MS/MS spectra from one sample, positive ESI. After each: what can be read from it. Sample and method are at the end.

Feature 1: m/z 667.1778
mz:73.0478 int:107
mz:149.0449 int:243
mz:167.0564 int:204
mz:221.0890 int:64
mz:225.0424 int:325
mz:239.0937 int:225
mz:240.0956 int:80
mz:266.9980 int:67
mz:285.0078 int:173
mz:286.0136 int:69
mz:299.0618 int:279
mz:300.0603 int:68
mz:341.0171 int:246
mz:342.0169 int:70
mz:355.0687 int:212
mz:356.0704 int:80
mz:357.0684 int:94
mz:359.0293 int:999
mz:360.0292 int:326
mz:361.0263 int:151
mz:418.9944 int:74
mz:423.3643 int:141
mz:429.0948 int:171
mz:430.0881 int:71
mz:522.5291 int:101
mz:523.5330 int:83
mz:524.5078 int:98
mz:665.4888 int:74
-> Reads as siloxane background ion. Estimated probability 0.95. Observed at 600 s.

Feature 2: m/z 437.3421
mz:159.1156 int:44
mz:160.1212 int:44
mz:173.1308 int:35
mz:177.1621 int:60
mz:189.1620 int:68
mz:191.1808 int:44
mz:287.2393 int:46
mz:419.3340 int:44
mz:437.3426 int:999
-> Tentative composition C30H45O2+. This scan alone may not settle the call. Observed at 561 s.

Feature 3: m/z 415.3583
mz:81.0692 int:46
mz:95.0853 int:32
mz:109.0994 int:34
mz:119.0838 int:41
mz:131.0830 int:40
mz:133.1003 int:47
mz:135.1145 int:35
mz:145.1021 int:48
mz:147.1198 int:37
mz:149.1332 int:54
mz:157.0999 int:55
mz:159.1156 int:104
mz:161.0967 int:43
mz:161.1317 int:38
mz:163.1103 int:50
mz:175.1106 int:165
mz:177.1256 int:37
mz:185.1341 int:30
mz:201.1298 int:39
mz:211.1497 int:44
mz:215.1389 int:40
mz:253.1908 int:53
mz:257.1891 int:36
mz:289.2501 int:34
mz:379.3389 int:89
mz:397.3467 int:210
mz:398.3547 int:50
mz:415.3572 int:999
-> The ion is C28H47O2+. This scan alone may not settle the call. Observed at 577 s.

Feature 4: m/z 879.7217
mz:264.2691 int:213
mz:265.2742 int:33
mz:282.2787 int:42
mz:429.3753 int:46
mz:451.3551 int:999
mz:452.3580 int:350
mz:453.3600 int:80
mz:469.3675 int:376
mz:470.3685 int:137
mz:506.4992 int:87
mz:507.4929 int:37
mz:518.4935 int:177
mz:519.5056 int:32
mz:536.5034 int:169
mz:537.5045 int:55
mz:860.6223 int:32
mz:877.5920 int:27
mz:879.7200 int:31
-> Tentative composition C58H96NaO4+. Estimated probability 0.51. Observed at 593 s.
Peak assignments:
- 879.7200 precursor
- 429.3753 C29H49O2+

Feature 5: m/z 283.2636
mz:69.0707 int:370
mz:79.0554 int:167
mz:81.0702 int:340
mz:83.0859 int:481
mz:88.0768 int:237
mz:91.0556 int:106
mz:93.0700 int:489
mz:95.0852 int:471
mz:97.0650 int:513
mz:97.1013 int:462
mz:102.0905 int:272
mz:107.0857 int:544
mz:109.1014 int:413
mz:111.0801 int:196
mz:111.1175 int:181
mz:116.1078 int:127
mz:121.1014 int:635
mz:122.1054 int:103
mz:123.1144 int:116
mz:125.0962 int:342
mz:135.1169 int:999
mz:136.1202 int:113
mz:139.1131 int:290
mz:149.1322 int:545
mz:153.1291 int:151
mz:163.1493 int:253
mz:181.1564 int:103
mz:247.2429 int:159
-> C18H35O2+; most likely C18H34O2 as [M+H]+. No structure assigned. Estimated probability 0.85. Observed at 539 s.
Peak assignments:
- 247.2429 C18H31+ (loss of 2 H2O)
- 149.1322 C11H17+
- 135.1169 C10H15+
- 125.0962 C8H13O+
- 121.1014 C9H13+
- 111.1175 C8H15+
- 111.0801 C7H11O+
- 109.1014 C8H13+
- 107.0857 C8H11+
- 97.1013 C7H13+
- 97.0650 C6H9O+
- 95.0852 C7H11+
- 93.0700 C7H9+
- 83.0859 C6H11+
- 81.0702 C6H9+
- 79.0554 C6H7+
- 69.0707 C5H9+

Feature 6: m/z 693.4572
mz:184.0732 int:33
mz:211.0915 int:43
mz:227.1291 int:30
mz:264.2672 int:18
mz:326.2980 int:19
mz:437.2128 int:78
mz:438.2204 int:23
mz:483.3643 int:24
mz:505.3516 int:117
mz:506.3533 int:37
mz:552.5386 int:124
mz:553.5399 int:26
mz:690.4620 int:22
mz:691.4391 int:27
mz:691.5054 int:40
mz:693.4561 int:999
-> The ion is C37H66NaO10+. This scan alone may not settle the call. Observed at 570 s.

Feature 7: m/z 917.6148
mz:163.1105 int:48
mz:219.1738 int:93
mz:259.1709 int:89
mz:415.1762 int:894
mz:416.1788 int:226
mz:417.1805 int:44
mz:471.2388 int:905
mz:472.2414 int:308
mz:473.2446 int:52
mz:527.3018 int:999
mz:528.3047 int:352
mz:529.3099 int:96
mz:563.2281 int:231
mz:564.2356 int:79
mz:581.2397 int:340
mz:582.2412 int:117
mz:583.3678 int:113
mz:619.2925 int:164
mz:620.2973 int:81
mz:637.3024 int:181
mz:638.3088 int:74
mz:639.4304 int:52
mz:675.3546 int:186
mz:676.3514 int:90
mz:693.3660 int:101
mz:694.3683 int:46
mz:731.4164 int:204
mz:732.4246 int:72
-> [M+H]+ of C56H84O10; best candidate, uncertain: CC(C)(C)c1cc(CCC(=O)OCC(CO)(COC(=O)CCc2cc(C(C)(C)C)c(O)c(C(C)(C)C)c2)COC(=O)CCc2cc(C(C)(C)C)c(O)c(C(C)(C)C)c2)cc(C(C)(C)C)c1O. This scan alone may not settle the call. Estimated probability 0.68. Observed at 606 s.
Structure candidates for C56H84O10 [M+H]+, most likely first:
- CC(C)(C)c1cc(CCC(=O)OCC(CO)(COC(=O)CCc2cc(C(C)(C)C)c(O)c(C(C)(C)C)c2)COC(=O)CCc2cc(C(C)(C)C)c(O)c(C(C)(C)C)c2)cc(C(C)(C)C)c1O 0.68
- other 0.32
Peak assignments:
- 731.4164 C44H59O9+
- 693.3660 C40H53O10+
- 675.3546 C40H51O9+
- 637.3024 C36H45O10+
- 619.2925 C36H43O9+
- 581.2397 C32H37O10+
- 563.2281 C32H35O9+
- 527.3018 C31H43O7+
- 471.2388 C27H35O7+
- 415.1762 C23H27O7+
- 259.1709 C17H23O2+
- 219.1738 C15H23O+

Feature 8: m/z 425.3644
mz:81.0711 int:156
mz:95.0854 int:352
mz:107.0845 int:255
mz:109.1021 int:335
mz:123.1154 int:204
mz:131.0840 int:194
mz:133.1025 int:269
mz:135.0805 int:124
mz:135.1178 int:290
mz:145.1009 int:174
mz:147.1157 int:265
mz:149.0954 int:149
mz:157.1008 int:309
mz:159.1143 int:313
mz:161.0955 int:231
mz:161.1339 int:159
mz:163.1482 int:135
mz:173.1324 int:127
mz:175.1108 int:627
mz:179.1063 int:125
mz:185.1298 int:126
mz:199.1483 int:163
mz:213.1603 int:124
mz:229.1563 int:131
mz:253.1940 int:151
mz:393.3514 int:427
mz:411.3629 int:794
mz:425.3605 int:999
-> Fragments with one fitting formula: 173.1324 C13H17+, 163.1482 C12H19+, 157.1008 C12H13+, 145.1009 C11H13+, 135.1178 C10H15+, 109.1021 C8H13+, 95.0854 C7H11+. Formula: undetermined. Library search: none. Observed at 594 s.

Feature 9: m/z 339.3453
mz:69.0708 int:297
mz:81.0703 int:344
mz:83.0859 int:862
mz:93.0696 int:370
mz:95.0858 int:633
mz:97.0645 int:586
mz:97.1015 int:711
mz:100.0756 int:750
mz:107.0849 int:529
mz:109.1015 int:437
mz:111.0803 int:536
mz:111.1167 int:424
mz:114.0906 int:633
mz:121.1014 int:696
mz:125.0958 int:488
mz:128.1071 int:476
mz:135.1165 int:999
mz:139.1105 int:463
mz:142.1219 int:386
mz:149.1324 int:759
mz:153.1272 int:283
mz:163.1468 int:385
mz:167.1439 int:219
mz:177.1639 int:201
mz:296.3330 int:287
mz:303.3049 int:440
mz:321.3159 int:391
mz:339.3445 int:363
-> Fragments with one fitting formula: 135.1165 C10H15+, 121.1014 C9H13+, 111.1167 C8H15+, 109.1015 C8H13+, 107.0849 C8H11+, 97.1015 C7H13+, 95.0858 C7H11+, 93.0696 C7H9+, 83.0859 C6H11+, 81.0703 C6H9+, 69.0708 C5H9+. Formula: undetermined. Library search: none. Observed at 579 s.

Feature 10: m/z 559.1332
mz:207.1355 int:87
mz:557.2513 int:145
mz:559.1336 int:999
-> Reads as siloxane background ion. This scan alone may not settle the call. Estimated probability 0.93. Observed at 536 s.

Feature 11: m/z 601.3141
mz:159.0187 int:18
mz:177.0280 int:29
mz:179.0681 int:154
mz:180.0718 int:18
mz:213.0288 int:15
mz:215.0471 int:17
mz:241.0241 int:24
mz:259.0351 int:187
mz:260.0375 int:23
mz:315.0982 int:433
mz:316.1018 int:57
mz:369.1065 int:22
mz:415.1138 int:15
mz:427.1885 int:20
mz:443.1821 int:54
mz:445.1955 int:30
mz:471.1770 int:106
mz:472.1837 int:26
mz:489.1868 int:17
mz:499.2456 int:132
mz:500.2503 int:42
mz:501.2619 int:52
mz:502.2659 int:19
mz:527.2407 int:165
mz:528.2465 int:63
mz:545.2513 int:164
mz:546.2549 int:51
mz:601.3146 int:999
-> C28H51NaO10P+; most likely C28H51O10P as [M+Na]+. No structure assigned. Estimated probability 0.85. Observed at 521 s.
Peak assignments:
- 601.3146 precursor
- 545.2513 C24H43NaO10P+ (loss of C4H8)
- 527.2407 C24H41NaO9P+ (loss of C4H10O)
- 471.1770 C20H33NaO9P+
- 443.1821 C19H33NaO8P+
- 427.1885 C19H33NaO7P+
- 369.1065 C15H23NaO7P+
- 241.0241 C8H11NaO5P+
- 179.0681 C8H12NaO3+
- 177.0280 C4H11NaO4P+
- 159.0187 C4H9NaO3P+

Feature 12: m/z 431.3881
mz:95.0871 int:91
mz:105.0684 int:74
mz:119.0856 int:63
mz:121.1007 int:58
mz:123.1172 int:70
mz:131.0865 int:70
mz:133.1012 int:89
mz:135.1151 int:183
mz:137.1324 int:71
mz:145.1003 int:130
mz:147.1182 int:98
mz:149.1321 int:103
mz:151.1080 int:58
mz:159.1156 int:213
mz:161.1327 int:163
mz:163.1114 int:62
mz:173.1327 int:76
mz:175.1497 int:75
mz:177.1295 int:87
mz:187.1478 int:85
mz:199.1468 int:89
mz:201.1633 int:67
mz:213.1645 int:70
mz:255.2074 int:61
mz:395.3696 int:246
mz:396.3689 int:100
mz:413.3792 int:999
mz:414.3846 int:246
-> C29H51O2+; most likely C29H50O2 as [M+H]+. No structure assigned. Class: Steroids and steroid derivatives. Estimated probability 0.86. Observed at 549 s.
Structure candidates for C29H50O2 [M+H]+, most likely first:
- Stigmast-4-ene-3,6-diol, CCC(CCC(C)C1CCC2C3CC(O)C4=CC(O)CCC4(C)C3CCC12C)C(C)C 0.22
- CCC(CCC(C)C1CCC2C3C=CC4(O)CC(O)CCC4(C)C3CCC12C)C(C)C 0.07
- CCC(CCC(C)C1CCC2C3CC4OC45CC(O)CCC5(C)C3CCC12C)C(C)C 0.04
- CC(C)CCCC(C)C1CCC2C3CC=C4C(C)(C)C(O)C(O)CC4(C)C3CCC12C 0.03
- other 0.64
Peak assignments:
- 413.3792 C29H49O+ (loss of H2O)
- 395.3696 C29H47+ (loss of 2 H2O)
- 213.1645 C16H21+
- 201.1633 C15H21+
- 199.1468 C15H19+
- 187.1478 C14H19+
- 173.1327 C13H17+
- 163.1114 C11H15O+
- 161.1327 C12H17+
- 149.1321 C11H17+
- 145.1003 C11H13+
- 137.1324 C10H17+
- 133.1012 C10H13+
- 131.0865 C10H11+
- 123.1172 C9H15+
- 121.1007 C9H13+
- 119.0856 C9H11+

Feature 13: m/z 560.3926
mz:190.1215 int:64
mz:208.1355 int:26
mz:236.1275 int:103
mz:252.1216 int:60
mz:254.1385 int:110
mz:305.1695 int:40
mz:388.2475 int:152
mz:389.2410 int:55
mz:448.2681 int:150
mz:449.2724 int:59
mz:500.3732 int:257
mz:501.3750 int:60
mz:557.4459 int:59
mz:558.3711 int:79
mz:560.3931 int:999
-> C31H55NNaO6+; most likely C31H55NO6 as [M+Na]+. No structure assigned. Estimated probability 0.73. Observed at 579 s.
Peak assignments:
- 560.3931 precursor
- 448.2681 C23H39NNaO6+
- 388.2475 C21H35NNaO4+
- 254.1385 C13H20NO4+
- 236.1275 C13H18NO3+

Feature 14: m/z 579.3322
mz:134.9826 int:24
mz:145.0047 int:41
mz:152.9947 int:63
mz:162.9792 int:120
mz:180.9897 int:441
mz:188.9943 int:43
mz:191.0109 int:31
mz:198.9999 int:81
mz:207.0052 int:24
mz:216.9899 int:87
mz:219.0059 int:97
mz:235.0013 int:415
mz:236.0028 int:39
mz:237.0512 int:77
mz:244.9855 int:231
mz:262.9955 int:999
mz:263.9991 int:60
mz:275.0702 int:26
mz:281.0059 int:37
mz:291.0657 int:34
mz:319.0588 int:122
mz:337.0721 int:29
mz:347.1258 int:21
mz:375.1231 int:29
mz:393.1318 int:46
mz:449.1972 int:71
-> Tentative composition C28H52O10P+. Estimated probability 0.67. Observed at 521 s.
Peak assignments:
- 393.1318 C16H26O9P+
- 262.9955 C8H8O8P+
- 244.9855 C8H6O7P+
- 237.0512 C8H14O6P+
- 219.0059 C7H8O6P+
- 216.9899 C7H6O6P+
- 198.9999 C4H8O7P+
- 188.9943 C6H6O5P+
- 180.9897 C4H6O6P+
- 162.9792 C4H4O5P+
- 152.9947 C3H6O5P+
- 145.0047 C5H6O3P+

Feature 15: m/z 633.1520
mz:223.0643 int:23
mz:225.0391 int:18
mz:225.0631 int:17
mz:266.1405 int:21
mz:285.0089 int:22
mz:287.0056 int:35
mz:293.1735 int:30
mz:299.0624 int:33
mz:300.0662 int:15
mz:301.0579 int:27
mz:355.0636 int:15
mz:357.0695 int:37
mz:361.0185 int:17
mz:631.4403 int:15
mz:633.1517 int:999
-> Reads as siloxane background ion. This scan alone may not settle the call. Estimated probability 0.93. Observed at 570 s.

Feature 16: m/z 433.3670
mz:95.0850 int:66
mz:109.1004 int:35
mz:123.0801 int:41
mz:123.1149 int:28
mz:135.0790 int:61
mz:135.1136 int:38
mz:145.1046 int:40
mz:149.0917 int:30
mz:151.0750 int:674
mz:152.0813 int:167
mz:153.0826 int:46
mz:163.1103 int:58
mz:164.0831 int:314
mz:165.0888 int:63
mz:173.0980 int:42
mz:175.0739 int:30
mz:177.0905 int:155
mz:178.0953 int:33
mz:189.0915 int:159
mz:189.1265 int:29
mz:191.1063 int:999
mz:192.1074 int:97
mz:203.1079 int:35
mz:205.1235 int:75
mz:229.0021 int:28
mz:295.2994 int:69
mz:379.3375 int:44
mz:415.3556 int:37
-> Tentative composition C28H49O3+. Class: Prenol lipids. Estimated probability 0.62. Observed at 586 s.
Structure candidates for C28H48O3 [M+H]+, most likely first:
- 13'-Hydroxy-gamma-tocopherol, Cc1c(O)cc2c(c1C)OC(C)(CCCC(C)CCCC(C)CCCC(C)CO)CC2 0.10
- Cc1c(O)cc2c(c1C)OC(C)(CCCC(C)CCCC(C)CCCC(C)C)C(O)C2 (in silico) 0.03
- Cc1cc(O)c(C)c2c1OC(C)(CCCC(C)CCCC(C)CCCC(C)CO)CC2 (in silico) 0.03
- other 0.84
Peak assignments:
- 379.3375 C28H43+ (loss of 3 H2O)
- 295.2994 C20H39O+
- 205.1235 C13H17O2+
- 191.1063 C12H15O2+
- 189.0915 C12H13O2+
- 177.0905 C11H13O2+
- 164.0831 C10H12O2+•
- 151.0750 C9H11O2+
- 123.0801 C8H11O+
- 95.0850 C7H11+

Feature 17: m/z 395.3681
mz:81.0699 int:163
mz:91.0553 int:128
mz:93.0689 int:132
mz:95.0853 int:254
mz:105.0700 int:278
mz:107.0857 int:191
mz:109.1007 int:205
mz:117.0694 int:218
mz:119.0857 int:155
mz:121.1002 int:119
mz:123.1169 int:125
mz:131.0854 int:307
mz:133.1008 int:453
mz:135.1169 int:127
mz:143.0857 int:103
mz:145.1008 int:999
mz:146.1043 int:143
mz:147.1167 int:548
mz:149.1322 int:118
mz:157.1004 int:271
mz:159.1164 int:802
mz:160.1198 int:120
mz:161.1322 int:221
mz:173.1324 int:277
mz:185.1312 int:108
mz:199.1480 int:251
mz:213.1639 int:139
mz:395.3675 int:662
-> Tentative composition C29H47+. Class: Steroids and steroid derivatives. Estimated probability 0.88. Observed at 583 s.
Structure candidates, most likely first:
- Ikshusterol, CCC(CCC(C)C1CCC2C3C(O)C=C4CC(O)CCC4(C)C3CCC12C)C(C)C as [M+H-2H2O]+ 0.19
- Stigmast-4-ene-3,6-diol, CCC(CCC(C)C1CCC2C3CC(O)C4=CC(O)CCC4(C)C3CCC12C)C(C)C as [M+H-2H2O]+ 0.04
- CCC(CCC(C)C1CCC2C3C=CC4=CC=CCC4(C)C3CCC12C)C(C)C as [M+H]+ 0.04
- other 0.73
Peak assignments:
- 395.3675 precursor
- 213.1639 C16H21+
- 199.1480 C15H19+
- 185.1312 C14H17+
- 173.1324 C13H17+
- 161.1322 C12H17+
- 159.1164 C12H15+
- 157.1004 C12H13+
- 149.1322 C11H17+
- 147.1167 C11H15+
- 145.1008 C11H13+
- 143.0857 C11H11+
- 135.1169 C10H15+
- 133.1008 C10H13+
- 131.0854 C10H11+
- 123.1169 C9H15+
- 121.1002 C9H13+
- 119.0857 C9H11+
- 117.0694 C9H9+
- 109.1007 C8H13+
- 107.0857 C8H11+
- 105.0700 C8H9+
- 95.0853 C7H11+
- 93.0689 C7H9+
- 91.0553 C7H7+
- 81.0699 C6H9+

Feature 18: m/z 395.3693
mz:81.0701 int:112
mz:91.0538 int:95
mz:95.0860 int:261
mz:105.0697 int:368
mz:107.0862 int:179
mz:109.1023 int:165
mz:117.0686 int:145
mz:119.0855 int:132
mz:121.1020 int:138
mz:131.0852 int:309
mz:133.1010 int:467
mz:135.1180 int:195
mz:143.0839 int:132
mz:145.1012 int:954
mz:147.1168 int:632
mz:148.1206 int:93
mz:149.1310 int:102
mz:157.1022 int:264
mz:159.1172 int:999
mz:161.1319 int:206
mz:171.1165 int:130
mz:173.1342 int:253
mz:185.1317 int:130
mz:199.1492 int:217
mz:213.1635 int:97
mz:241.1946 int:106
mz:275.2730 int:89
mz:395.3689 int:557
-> Tentative composition C29H47+. Class: Steroids and steroid derivatives. Estimated probability 0.88. Observed at 494 s.
Structure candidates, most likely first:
- Ikshusterol, CCC(CCC(C)C1CCC2C3C(O)C=C4CC(O)CCC4(C)C3CCC12C)C(C)C as [M+H-2H2O]+ 0.19
- Stigmast-4-ene-3,6-diol, CCC(CCC(C)C1CCC2C3CC(O)C4=CC(O)CCC4(C)C3CCC12C)C(C)C as [M+H-2H2O]+ 0.04
- CCC(CCC(C)C1CCC2C3C=CC4=CC=CCC4(C)C3CCC12C)C(C)C as [M+H]+ 0.04
- other 0.73
Peak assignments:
- 395.3689 precursor
- 275.2730 C20H35+
- 241.1946 C18H25+
- 213.1635 C16H21+
- 199.1492 C15H19+
- 185.1317 C14H17+
- 171.1165 C13H15+
- 161.1319 C12H17+
- 159.1172 C12H15+
- 157.1022 C12H13+
- 147.1168 C11H15+
- 145.1012 C11H13+
- 135.1180 C10H15+
- 133.1010 C10H13+
- 131.0852 C10H11+
- 121.1020 C9H13+
- 119.0855 C9H11+
- 109.1023 C8H13+
- 107.0862 C8H11+
- 105.0697 C8H9+
- 95.0860 C7H11+
- 91.0538 C7H7+
- 81.0701 C6H9+

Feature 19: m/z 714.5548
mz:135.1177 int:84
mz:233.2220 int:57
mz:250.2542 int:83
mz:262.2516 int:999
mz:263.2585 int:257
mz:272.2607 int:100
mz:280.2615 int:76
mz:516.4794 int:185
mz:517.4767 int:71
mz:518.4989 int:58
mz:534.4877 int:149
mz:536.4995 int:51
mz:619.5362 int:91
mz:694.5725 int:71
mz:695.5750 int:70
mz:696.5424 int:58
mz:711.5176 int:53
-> A weak lead: HexCer 34:2;O3, C40H75NO9, [M+H]+. Estimated probability 0.51. Observed at 596 s.
Peak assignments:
- 696.5424 C40H74NO8+ (loss of H2O)
- 534.4877 C34H64NO3+
- 517.4767 C38H61+
- 516.4794 C34H62NO2+
- 280.2615 C18H34NO+
- 262.2516 C18H32N+
- 250.2542 C17H32N+
- 135.1177 C10H15+

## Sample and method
Species: Homo sapiens
MS platform: maXis
Study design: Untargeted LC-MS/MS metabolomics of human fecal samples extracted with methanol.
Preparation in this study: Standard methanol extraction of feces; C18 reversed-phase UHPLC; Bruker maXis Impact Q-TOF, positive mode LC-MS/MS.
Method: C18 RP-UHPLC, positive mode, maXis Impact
Material: feces
Extract: methanol
Project: DDW fecal samples
